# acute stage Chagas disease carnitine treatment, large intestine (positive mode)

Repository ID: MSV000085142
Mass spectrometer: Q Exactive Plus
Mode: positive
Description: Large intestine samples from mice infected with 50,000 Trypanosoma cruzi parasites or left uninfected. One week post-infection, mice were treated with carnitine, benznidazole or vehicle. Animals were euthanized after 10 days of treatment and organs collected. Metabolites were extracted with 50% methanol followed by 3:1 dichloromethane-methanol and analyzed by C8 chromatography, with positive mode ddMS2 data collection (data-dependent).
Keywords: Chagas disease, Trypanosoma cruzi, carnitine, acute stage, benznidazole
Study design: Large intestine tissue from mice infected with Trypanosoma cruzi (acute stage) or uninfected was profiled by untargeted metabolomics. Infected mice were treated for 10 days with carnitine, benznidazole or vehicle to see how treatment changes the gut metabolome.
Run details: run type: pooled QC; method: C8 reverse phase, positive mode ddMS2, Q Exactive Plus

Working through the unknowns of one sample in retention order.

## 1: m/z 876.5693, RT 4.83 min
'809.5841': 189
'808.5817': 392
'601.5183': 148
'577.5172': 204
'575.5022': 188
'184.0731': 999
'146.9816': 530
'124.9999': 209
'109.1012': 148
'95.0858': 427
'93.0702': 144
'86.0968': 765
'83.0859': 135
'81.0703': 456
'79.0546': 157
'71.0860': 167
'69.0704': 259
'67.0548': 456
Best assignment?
Fragments with one fitting formula: 109.1012 C8H13+, 95.0858 C7H11+, 93.0702 C7H9+, 86.0968 C5H12N+, 83.0859 C6H11+, 81.0703 C6H9+, 79.0546 C6H7+, 71.0860 C5H11+, 69.0704 C5H9+, 67.0548 C5H7+. No formula scored well. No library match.

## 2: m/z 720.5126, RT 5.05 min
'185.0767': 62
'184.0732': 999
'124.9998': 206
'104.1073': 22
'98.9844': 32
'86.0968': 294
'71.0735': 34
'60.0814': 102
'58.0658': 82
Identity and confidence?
Fragments with one fitting formula: 86.0968 C5H12N+, 60.0814 C3H10N+, 58.0658 C3H8N+. No formula scored well. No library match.

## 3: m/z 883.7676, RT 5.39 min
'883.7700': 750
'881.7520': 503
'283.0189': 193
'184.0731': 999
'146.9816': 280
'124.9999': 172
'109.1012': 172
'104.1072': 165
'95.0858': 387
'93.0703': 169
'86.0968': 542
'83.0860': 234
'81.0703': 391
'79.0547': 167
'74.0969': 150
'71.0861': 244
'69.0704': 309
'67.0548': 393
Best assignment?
Fragments with one fitting formula: 109.1012 C8H13+, 104.1072 C5H14NO+, 95.0858 C7H11+, 93.0703 C7H9+, 86.0968 C5H12N+, 83.0860 C6H11+, 81.0703 C6H9+, 79.0547 C6H7+, 74.0969 C4H12N+, 71.0861 C5H11+, 69.0704 C5H9+, 67.0548 C5H7+. Commonly read as 104.1072 (choline), though other structures fit. No formula scored well. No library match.

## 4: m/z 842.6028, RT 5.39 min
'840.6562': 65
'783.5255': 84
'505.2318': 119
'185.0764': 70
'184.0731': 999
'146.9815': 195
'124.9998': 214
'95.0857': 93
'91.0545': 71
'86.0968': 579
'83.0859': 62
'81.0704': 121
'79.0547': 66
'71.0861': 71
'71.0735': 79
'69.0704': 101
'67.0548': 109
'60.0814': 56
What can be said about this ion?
Ion formula probably C48H86NNaO7P+. This ion alone may not settle the call.
Peaks: 60.0814 C3H10N+; 67.0548 C5H7+; 69.0704 C5H9+; 71.0861 C5H11+; 79.0547 C6H7+; 81.0704 C6H9+; 83.0859 C6H11+; 86.0968 C5H12N+; 91.0545 C7H7+; 95.0857 C7H11+; 146.9815 C2H5NaO4P+; 505.2318 C25H39NaO7P+

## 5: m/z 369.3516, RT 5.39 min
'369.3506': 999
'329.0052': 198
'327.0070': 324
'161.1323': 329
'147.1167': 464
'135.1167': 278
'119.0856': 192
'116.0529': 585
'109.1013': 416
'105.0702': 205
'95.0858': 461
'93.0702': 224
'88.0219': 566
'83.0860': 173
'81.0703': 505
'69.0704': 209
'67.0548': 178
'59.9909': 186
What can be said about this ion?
Ion formula C27H45+; adduct and structure open. Class: Steroids and steroid derivatives.
Peaks: 67.0548 C5H7+; 69.0704 C5H9+; 81.0703 C6H9+; 83.0860 C6H11+; 93.0702 C7H9+; 95.0858 C7H11+; 105.0702 C8H9+; 109.1013 C8H13+; 119.0856 C9H11+; 135.1167 C10H15+; 147.1167 C11H15+; 161.1323 C12H17+; 369.3506 C27H45+ (precursor)
Structure candidates, most likely first: Cholestan-3-One, CC(C)CCCC(C)C1CCC2C3CCC4CC(=O)CCC4(C)C3CCC12C as [M+H-H2O]+ (0.09); 5-beta-cholestan-3-beta,6-beta-diol, CC(C)CCCC(C)C1CCC2C3CC(O)C4CC(O)CCC4(C)C3CCC12C as [M+H-2H2O]+ (0.07); CC(C)CCCC(C)C1CCC2C3CCC4CC(O)CC(O)C4(C)C3CCC12C as [M+H-2H2O]+ (0.06); 5beta-cholestane-3alpha,7alpha-diol, CC(C)CCCC(C)C1CCC2C3C(O)CC4CC(O)CCC4(C)C3CCC12C as [M+H-2H2O]+ (0.05); 5alpha-Hydroxycholesterol, CC(C)CCCC(C)C1CCC2C3CCC4(O)CC(O)CCC4(C)C3CCC12C as [M+H-2H2O]+ (0.04); not listed (0.69)

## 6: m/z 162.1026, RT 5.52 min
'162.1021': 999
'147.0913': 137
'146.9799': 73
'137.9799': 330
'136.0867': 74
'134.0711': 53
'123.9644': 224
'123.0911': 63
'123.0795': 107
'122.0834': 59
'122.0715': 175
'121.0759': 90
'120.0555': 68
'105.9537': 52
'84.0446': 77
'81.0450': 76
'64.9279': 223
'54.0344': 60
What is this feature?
Ion formula probably C9H12N3+. The call may need more than this one scan.

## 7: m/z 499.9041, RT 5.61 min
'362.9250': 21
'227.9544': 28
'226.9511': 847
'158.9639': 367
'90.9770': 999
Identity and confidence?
Reads as inorganic or metal-containing ion.

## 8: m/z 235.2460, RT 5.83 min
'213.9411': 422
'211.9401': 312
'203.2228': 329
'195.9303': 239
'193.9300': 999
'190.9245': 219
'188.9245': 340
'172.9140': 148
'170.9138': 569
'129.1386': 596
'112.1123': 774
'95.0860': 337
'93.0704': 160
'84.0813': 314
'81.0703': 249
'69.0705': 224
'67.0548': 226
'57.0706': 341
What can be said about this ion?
No formula scored well. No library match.

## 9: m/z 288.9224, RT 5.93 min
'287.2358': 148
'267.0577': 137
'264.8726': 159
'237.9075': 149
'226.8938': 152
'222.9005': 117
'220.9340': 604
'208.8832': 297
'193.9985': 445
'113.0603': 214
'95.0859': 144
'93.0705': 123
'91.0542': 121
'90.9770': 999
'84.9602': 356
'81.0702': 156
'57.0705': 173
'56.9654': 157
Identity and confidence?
Fragments with one fitting formula: 81.0702 C6H9+, 57.0705 C4H9+. No formula scored well. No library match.

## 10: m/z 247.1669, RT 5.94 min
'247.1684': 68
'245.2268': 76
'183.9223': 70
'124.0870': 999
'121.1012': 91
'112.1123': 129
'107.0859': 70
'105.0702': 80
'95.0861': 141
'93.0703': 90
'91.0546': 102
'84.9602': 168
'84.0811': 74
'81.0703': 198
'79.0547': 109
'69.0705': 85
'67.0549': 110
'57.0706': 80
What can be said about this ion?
Ion formula probably C12H19N6+. This scan alone may not settle the call.
Peaks: 57.0706 C4H9+ (C8H10N6 lost); 67.0549 C5H7+ (C7H12N6 lost); 69.0705 C5H9+ (C7H10N6 lost); 79.0547 C6H7+ (C6H12N6 lost); 81.0703 C6H9+ (C6H10N6 lost); 84.0811 C5H10N+ (C7H9N5 lost); 91.0546 C7H7+ (C5H12N6 lost); 93.0703 C7H9+ (C5H10N6 lost); 95.0861 C7H11+ (C5H8N6 lost); 105.0702 C8H9+ (C4H10N6 lost); 107.0859 C8H11+ (C4H8N6 lost); 112.1123 C7H14N+ (C5H5N5 lost); 124.0870 C6H10N3+ (C6H9N3 lost); 247.1684 C12H19N6+ (precursor)

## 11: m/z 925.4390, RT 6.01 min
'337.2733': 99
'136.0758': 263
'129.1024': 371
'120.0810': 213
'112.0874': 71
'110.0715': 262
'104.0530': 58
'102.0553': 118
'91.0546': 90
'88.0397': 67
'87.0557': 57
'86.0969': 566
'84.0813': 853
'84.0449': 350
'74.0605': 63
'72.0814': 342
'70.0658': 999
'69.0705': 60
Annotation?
Fragments with one fitting formula: 120.0810 C8H10N+, 110.0715 C5H8N3+, 102.0553 C4H8NO2+, 91.0546 C7H7+, 88.0397 C3H6NO2+, 87.0557 C3H7N2O+, 86.0969 C5H12N+, 84.0813 C5H10N+, 84.0449 C4H6NO+, 74.0605 C3H8NO+, 72.0814 C4H10N+, 70.0658 C4H8N+, 69.0705 C5H9+. Commonly read as 120.0810 (phenylalanine immonium), 110.0715 (histidine immonium), 86.0969 (leucine or isoleucine immonium), though other structures fit. No formula scored well. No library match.

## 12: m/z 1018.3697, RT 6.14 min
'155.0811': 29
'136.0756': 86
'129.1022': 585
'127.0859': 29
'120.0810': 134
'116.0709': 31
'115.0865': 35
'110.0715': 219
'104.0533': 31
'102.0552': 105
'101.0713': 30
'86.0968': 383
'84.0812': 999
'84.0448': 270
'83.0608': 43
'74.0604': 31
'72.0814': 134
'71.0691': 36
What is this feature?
Fragments with one fitting formula: 120.0810 C8H10N+, 110.0715 C5H8N3+, 102.0552 C4H8NO2+, 86.0968 C5H12N+, 84.0812 C5H10N+, 84.0448 C4H6NO+, 72.0814 C4H10N+. Commonly read as 110.0715 (histidine immonium), 86.0968 (leucine or isoleucine immonium), 84.0812 (lysine or pipecolate immonium), though other structures fit. No formula scored well. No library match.

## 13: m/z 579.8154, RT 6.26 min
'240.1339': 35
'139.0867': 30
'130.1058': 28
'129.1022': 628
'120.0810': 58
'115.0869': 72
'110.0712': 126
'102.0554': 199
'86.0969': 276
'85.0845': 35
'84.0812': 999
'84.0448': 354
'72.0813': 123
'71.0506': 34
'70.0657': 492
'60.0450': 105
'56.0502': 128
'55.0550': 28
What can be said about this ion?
Fragments with one fitting formula: 120.0810 C8H10N+, 115.0869 C5H11N2O+, 110.0712 C5H8N3+, 102.0554 C4H8NO2+, 86.0969 C5H12N+, 84.0812 C5H10N+, 84.0448 C4H6NO+, 72.0813 C4H10N+, 70.0657 C4H8N+, 60.0450 C2H6NO+, 56.0502 C3H6N+. Commonly read as 86.0969 (leucine or isoleucine immonium), 84.0812 (lysine or pipecolate immonium), 84.0448 (glutamate or glutamine fragment), though other structures fit. No formula scored well. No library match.

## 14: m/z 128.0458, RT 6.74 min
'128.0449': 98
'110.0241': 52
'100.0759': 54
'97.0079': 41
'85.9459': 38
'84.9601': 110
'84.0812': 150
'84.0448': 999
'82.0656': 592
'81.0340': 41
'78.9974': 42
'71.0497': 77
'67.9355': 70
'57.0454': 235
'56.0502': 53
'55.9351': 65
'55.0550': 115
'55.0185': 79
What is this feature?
Ion formula probably C4H6N3O2+.

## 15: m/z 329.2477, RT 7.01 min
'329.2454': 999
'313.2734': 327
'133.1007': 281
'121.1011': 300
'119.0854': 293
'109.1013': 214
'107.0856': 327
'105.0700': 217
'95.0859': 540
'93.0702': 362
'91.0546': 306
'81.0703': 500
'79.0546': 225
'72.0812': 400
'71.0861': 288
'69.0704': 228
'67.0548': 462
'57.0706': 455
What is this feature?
Fragments with one fitting formula: 121.1011 C9H13+, 119.0854 C9H11+, 109.1013 C8H13+, 107.0856 C8H11+, 105.0700 C8H9+, 95.0859 C7H11+, 93.0702 C7H9+, 91.0546 C7H7+, 81.0703 C6H9+, 79.0546 C6H7+, 72.0812 C4H10N+, 71.0861 C5H11+, 69.0704 C5H9+, 67.0548 C5H7+, 57.0706 C4H9+. Commonly read as 91.0546 (benzyl or tropylium), though other structures fit. No formula scored well. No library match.

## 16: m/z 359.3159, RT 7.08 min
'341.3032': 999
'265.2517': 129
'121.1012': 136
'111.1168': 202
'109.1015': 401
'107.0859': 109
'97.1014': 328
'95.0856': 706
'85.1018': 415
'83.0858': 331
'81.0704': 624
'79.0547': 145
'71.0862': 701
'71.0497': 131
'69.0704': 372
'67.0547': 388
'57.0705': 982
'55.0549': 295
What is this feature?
C21H43O4+; most likely C21H42O4 as [M+H]+. No structure assigned. Class: Glycerolipids.
Peaks: 55.0549 C4H7+; 57.0705 C4H9+; 67.0547 C5H7+; 69.0704 C5H9+; 71.0497 C4H7O+; 71.0862 C5H11+; 79.0547 C6H7+; 81.0704 C6H9+; 83.0858 C6H11+; 85.1018 C6H13+; 95.0856 C7H11+; 97.1014 C7H13+; 107.0859 C8H11+; 109.1015 C8H13+; 111.1168 C8H15+; 121.1012 C9H13+
